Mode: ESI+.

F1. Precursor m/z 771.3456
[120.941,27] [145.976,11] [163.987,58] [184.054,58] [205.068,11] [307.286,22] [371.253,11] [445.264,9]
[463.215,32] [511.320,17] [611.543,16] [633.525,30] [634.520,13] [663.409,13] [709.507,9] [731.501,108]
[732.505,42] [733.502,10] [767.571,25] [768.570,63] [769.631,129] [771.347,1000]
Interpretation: No formula scored well. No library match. RT = 10.5 min

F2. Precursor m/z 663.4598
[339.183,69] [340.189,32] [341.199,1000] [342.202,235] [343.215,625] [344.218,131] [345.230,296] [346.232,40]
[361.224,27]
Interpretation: Ranked ion formulas (unconfirmed): C37H63N2O8+ (score 0.37, explains 92%). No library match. RT = 3.7 min

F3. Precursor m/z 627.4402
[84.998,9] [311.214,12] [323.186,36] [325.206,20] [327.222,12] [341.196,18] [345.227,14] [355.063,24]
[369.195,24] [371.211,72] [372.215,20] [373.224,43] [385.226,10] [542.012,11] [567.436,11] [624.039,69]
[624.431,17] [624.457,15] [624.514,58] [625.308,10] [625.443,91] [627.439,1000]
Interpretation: No formula scored well. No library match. RT = 9.8 min

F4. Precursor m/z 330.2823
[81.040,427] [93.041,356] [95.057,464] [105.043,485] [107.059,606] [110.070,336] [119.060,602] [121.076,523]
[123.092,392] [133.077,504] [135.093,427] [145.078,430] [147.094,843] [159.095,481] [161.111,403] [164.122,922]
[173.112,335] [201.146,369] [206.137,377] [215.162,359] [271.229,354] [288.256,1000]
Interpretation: Fragments with one fitting formula: 123.092 C7H11N2+, 121.076 C7H9N2+, 119.060 C7H7N2+. No formula scored well. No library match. RT = 5.2 min

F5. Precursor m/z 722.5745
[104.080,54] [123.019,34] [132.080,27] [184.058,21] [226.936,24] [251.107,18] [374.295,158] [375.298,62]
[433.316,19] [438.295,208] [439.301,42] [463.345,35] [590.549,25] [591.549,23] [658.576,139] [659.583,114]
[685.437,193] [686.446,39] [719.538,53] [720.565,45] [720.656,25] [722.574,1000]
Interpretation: Fragments with one fitting formula: 132.080 C9H10N+, 123.019 C5H3N2O2+. No formula scored well. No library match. RT = 11.7 min

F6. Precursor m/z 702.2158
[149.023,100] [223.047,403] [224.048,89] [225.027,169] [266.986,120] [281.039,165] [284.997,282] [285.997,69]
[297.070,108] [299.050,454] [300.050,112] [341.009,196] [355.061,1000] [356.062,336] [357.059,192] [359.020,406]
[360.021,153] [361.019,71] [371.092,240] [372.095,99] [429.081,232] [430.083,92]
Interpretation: Ranked ion formulas (unconfirmed): C32H36N3O15+ (score 0.27, explains 97%). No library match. RT = 9.2 min

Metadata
Species: Sarcophyton glaucum
MS platform: maXis
Preparation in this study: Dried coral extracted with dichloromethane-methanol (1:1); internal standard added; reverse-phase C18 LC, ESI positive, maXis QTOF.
Sample: method: C18 reverse phase, ESI positive, maXis; latitude and longitude as deposited: 7.08 N, 134.26 E; genotype: clade F; extract: dichloromethane-methanol (1:1); material: soft coral tissue, dried
Data set: Sarcophyton coral samples from Palau
Tags: coral
